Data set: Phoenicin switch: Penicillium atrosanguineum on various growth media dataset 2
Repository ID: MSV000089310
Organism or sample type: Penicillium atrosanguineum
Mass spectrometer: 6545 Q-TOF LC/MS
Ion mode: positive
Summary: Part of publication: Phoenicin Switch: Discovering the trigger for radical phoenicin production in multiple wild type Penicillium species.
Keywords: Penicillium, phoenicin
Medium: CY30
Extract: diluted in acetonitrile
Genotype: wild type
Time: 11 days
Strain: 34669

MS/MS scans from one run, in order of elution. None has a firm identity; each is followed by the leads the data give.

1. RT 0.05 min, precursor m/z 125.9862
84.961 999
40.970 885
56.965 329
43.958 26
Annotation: Reads as inorganic or metal-containing ion. Estimated probability 0.80.

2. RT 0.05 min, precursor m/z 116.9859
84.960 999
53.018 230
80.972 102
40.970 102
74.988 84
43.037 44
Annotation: Reads as inorganic or metal-containing ion. A better scan would help confirm this. Estimated probability 0.78.

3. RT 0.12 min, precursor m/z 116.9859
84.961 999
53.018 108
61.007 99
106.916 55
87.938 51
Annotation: Reads as inorganic or metal-containing ion. A better scan would help confirm this. Estimated probability 0.77.

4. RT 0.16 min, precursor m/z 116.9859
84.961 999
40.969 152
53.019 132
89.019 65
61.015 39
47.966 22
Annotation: Reads as inorganic or metal-containing ion. A better scan would help confirm this. Estimated probability 0.77.

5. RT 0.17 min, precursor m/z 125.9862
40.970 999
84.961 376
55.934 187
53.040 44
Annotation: Reads as inorganic or metal-containing ion. A better scan would help confirm this. Estimated probability 0.78.

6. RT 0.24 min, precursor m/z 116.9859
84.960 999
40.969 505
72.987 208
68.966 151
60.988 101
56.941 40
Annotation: Reads as inorganic or metal-containing ion. Estimated probability 0.80.

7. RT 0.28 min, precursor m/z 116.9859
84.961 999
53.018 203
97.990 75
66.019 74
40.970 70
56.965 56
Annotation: Reads as inorganic or metal-containing ion. A better scan would help confirm this. Estimated probability 0.75.

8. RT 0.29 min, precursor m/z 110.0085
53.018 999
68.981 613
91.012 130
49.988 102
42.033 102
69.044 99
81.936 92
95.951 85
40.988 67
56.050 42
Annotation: Reads as inorganic or metal-containing ion. A better scan would help confirm this. Estimated probability 0.76.

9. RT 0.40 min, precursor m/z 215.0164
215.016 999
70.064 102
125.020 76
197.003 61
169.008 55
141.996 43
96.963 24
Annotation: Candidate ion formulas, none certain: C4H11N2O4S2+ (score 0.41, explains 86%). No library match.

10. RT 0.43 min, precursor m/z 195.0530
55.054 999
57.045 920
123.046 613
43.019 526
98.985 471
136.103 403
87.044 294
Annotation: Tentative composition C7H12KN2O2+. Another ion of the same compound would help confirm this. Estimated probability 0.56.
Annotated peaks: 98.985: C2H4KO2+; 87.044: C4H7O2+; 57.045: C2H5N2+; 55.054: C4H7+; 43.019: C2H3O+

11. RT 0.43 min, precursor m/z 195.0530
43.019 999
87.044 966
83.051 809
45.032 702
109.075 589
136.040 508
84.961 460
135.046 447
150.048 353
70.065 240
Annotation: By mass alone: 87.044 C4H7O2+, 83.051 C5H7O+, 70.065 C4H8N+, 45.032 C2H5O+, 43.019 C2H3O+. Formula: undetermined. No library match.

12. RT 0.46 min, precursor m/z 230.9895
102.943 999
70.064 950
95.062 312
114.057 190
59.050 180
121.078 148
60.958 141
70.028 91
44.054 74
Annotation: By mass alone: 70.028 C3H4NO+. Formula: undetermined. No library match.

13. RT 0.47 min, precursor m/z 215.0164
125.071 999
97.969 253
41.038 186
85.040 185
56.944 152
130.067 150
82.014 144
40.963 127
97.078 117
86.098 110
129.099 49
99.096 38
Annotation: By mass alone: 41.038 C3H5+. Formula: undetermined. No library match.

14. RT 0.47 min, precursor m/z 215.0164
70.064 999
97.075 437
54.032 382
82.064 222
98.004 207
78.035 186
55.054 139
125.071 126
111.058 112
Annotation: Formula: undetermined. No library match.

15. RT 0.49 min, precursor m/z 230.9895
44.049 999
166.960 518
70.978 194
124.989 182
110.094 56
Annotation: Candidate ion formulas, none certain: C7H7N2O3S2+ (score 0.24, explains 61%). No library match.

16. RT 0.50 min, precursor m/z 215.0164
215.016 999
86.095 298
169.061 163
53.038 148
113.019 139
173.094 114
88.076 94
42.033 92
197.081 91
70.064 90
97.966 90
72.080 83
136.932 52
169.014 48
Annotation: Formula: undetermined. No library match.

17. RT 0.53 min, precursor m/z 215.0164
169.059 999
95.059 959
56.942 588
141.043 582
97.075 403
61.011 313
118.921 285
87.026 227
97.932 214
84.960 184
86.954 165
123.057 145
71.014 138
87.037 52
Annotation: The ion is C6H8NaO7+. A better scan would help confirm this. Some main peaks are unassigned, so the spectrum may be mixed.

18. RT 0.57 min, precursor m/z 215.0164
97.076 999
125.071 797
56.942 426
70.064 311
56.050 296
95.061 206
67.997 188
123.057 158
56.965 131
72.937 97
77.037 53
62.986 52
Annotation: Formula: undetermined. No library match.

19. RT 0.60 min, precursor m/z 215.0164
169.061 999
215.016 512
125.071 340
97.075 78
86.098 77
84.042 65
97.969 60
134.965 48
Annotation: The ion is C6H8NaO7+. A better scan would help confirm this. Some main peaks are unassigned, so the spectrum may be mixed.

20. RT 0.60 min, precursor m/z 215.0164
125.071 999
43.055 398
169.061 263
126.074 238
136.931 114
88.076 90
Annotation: Tentative composition C6H8NaO7+. A better scan would help confirm this. Some main peaks are unassigned, so the spectrum may be mixed.

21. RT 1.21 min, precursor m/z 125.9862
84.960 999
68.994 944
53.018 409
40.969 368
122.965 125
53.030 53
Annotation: Reads as inorganic or metal-containing ion. A better scan would help confirm this. Estimated probability 0.53.

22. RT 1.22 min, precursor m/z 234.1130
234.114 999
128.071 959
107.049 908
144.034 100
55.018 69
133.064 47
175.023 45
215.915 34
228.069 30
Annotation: The ion is C13H16NO3+. A better scan would help confirm this. Estimated probability 0.97.
Annotated peaks: 234.114: C13H16NO3+ precursor; 133.064: C9H9O+; 128.071: C6H10NO2+; 107.049: C7H7O+; 55.018: C3H3O+
